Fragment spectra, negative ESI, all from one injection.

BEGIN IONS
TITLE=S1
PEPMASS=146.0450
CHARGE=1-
102.0550 999 C4H8NO2-
128.0343 757 C5H6NO3-
146.0449 649 C5H8NO4- (precursor)
59.0128 51 C2H3O2- acetate or sugar cross-ring ion
END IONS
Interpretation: [M-H]- of C5H9NO4, probably glutamic acid, NC(CCC(=O)O)C(=O)O. Class: Carboxylic acids and derivatives. tR 680 s. Collision energy 30.
Possible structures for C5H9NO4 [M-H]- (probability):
90% glutamic acid, NC(CCC(=O)O)C(=O)O
10% not listed

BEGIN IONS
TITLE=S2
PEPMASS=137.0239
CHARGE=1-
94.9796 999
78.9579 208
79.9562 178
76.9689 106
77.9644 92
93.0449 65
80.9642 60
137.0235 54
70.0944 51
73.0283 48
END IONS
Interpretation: Reads as inorganic or metal-containing ion. The spectrum may be mixed. tR 680 s. Collision energy 30.

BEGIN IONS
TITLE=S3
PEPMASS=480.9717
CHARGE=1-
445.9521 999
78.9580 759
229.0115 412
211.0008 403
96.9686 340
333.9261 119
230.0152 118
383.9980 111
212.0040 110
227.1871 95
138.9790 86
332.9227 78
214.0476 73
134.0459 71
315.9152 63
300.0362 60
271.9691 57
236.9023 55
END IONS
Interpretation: Reads as inorganic or metal-containing ion. tR 681 s. Collision energy 30.

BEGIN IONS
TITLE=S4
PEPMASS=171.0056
78.9581 999 O3P-
171.0056 453 C3H8O6P- (precursor)
96.9686 54 H2O4P-
END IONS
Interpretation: [M-H]- of C3H9O6P; best candidate, uncertain: Glycerol 3-phosphate, O=P(O)(O)OCC(O)CO. tR 681 s. Collision energy 30.
Possible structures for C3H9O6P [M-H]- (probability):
53% Glycerol 3-phosphate, O=P(O)(O)OCC(O)CO
23% Glycerol 2-phosphate, O=P(O)(O)OC(CO)CO
24% not listed

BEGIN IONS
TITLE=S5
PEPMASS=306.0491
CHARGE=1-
143.0452 999 C5H7N2O3-
128.0343 604 C5H6NO3-
179.0454 299 C8H7N2O3-
210.0879 298 C9H12N3O3-
160.0065 285
254.0779 231
78.9580 220 O3P-
272.0887 196
74.0236 163 C2H4NO2-
146.0450 116 C5H8NO4-
270.9678 112
177.0331 92
195.0058 90 C5H8O6P-
86.0237 86 C3H4NO2-
99.0553 81 C4H7N2O-
167.0452 70 C7H7N2O3-
153.0660 70 C7H9N2O2-
96.9685 66 H2O4P-
END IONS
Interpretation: [M-H]- of C9H14N3O7P; best candidate, uncertain: 2'-deoxycytidine 5'-monophosphate, Nc1ccn(C2CC(O)C(COP(=O)(O)O)O2)c(=O)n1. Class: Pyrimidine nucleotides. The spectrum may be mixed. tR 681 s. Collision energy 30.
Possible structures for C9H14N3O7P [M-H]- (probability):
65% 2'-deoxycytidine 5'-monophosphate, Nc1ccn(C2CC(O)C(COP(=O)(O)O)O2)c(=O)n1
4% Nc1ccn(C2CC(O)(P(=O)(O)O)C(CO)O2)c(=O)n1
3% Nc1nc(=O)ccn1C1CC(O)C(COP(=O)(O)O)O1
3% 2'-Deoxycytidine-3'-monophosphate, Nc1ccn(C2CC(OP(=O)(O)O)C(CO)O2)c(=O)n1
3% Nc1ccn(C2CC(O)C(C(O)P(=O)(O)O)O2)c(=O)n1
22% not listed

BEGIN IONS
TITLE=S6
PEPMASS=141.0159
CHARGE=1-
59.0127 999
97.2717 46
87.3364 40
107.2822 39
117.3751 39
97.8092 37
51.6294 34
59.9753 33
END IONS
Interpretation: Composition CH5N2O6-; not identified further. Possibly formed in the source. Much of the strong signal is not assigned to this ion. tR 681 s. Collision energy 30.

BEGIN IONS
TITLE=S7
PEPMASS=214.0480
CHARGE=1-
140.0109 999 C2H7NO4P-
141.0141 695
78.9579 528 O3P-
153.9983 326
152.9950 254 C3H6O5P-
154.9465 217
141.0079 112
172.9572 106
END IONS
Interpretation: Best ion formula, uncertain: C5H13NO6P-. tR 682 s. Collision energy 30.

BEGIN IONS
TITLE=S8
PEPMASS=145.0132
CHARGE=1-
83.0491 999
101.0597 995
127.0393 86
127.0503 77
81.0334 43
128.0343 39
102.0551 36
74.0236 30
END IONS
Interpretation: Composition C5H5O5-; not identified further. Much of the strong signal is not assigned to this ion. The spectrum may be mixed. tR 684 s. Collision energy 30.

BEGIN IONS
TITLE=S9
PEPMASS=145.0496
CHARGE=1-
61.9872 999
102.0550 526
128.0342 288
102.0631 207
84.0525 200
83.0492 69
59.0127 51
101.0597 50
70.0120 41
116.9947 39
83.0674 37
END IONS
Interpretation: Composition C6H9O4-; not identified further. A better scan would help confirm this. Much of the strong signal is not assigned to this ion. tR 685 s. Collision energy 30.

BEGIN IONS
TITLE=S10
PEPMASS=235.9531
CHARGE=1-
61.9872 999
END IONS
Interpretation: Reads as inorganic or metal-containing ion. A better scan would help confirm this. tR 686 s. Collision energy 30.

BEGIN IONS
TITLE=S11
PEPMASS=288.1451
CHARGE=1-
145.0497 999 C6H9O4-
83.0492 292 C5H7O-
101.0598 157 C5H9O2-
233.9240 57
127.0391 56 C6H7O3-
END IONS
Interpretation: Tentatively the lipid CAR 6:1;O2 (C13H23NO6, [M-H]-). tR 687 s. Collision energy 30.

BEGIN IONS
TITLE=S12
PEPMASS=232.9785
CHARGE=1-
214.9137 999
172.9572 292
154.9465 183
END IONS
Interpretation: Reads as inorganic or metal-containing ion. The spectrum may be mixed. tR 689 s. Collision energy 30.

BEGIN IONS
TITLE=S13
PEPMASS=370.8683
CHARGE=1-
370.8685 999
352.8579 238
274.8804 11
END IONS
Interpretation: Reads as inorganic or metal-containing ion. A better scan would help confirm this. tR 689 s. Collision energy 30.

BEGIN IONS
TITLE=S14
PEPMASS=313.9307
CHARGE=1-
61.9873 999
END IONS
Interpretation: Reads as inorganic or metal-containing ion. tR 690 s. Collision energy 30.

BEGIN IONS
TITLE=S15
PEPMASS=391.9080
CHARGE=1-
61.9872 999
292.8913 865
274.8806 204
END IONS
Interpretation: Reads as inorganic or metal-containing ion. tR 690 s. Collision energy 30.

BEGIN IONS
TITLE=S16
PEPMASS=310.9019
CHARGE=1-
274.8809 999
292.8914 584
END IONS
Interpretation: Reads as inorganic or metal-containing ion. A better scan would help confirm this. tR 692 s. Collision energy 30.

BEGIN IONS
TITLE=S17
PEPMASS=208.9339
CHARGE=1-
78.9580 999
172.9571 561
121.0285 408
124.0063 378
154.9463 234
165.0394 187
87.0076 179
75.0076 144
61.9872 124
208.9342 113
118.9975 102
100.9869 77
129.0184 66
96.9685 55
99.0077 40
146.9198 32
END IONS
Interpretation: Precursor loses HCl to 172.9571. tR 693 s. Collision energy 30.

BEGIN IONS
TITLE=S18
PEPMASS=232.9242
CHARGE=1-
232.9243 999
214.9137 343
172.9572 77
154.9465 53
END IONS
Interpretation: Reads as inorganic or metal-containing ion. tR 693 s. Collision energy 30.

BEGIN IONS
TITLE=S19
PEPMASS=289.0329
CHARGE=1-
96.9686 999 H2O4P-
199.0007 145 C4H8O7P-
78.9580 129 O3P-
289.0328 73 C7H14O10P- (precursor)
138.9792 44 C2H4O5P-
END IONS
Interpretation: [M-H]- of C7H15O10P; best candidate, uncertain: Sedoheptulose 7-phosphate, O=C(CO)C(O)C(O)C(O)C(O)COP(=O)(O)O. Class: Organooxygen compounds. tR 694 s. Collision energy 30.
Possible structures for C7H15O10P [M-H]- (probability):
55% Sedoheptulose 7-phosphate, O=C(CO)C(O)C(O)C(O)C(O)COP(=O)(O)O
5% O=P(O)(O)OCC1OC(O)(CO)C(O)C(O)C1O
40% not listed

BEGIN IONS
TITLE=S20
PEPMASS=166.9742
78.9580 999 O3P-
END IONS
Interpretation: Best ion formula, uncertain: C3H4O6P-. This ion alone may not settle the call. tR 695 s. Collision energy 30.

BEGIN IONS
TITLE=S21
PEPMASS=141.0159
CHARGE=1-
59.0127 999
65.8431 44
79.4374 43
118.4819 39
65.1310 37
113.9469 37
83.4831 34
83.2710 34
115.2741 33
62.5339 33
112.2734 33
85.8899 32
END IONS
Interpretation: Composition CH5N2O6-; not identified further. Possibly formed in the source. Much of the strong signal is not assigned to this ion. tR 696 s. Collision energy 30.

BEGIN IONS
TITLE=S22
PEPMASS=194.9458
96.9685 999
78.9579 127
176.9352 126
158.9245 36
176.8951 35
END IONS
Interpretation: Reads as inorganic or metal-containing ion. tR 696 s. Collision energy 30.

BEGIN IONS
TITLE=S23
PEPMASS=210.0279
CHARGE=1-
78.9580 999 O3P- metaphosphate
96.9686 63 H2O4P- dihydrogen phosphate
END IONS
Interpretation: [M-H]- of C4H10N3O5P, probably Phosphocreatine, CN(CC(=O)O)C(=N)NP(=O)(O)O. Class: Carboxylic acids and derivatives. tR 696 s. Collision energy 30.
Possible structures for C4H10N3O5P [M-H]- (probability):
75% Phosphocreatine, CN(CC(=O)O)C(=N)NP(=O)(O)O
25% not listed

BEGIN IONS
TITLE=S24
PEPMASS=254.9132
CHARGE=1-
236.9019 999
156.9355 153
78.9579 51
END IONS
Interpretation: Reads as inorganic or metal-containing ion. tR 697 s. Collision energy 30.

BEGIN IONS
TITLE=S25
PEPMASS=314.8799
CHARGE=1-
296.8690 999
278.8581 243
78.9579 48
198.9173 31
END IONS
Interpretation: Reads as inorganic or metal-containing ion. tR 698 s. Collision energy 30.

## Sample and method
Species: Mus musculus
MS platform: Thermo Q Exactive HF-X Orbitrap
Study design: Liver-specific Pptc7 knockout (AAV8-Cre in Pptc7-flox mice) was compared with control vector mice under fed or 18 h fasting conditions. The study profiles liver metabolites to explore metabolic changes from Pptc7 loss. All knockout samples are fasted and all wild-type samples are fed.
This injection: extract: acetonitrile/methanol/water 4/4/2; genotype: wild type; material: Liver; treatment: fed (control); method: HILIC negative mode
Data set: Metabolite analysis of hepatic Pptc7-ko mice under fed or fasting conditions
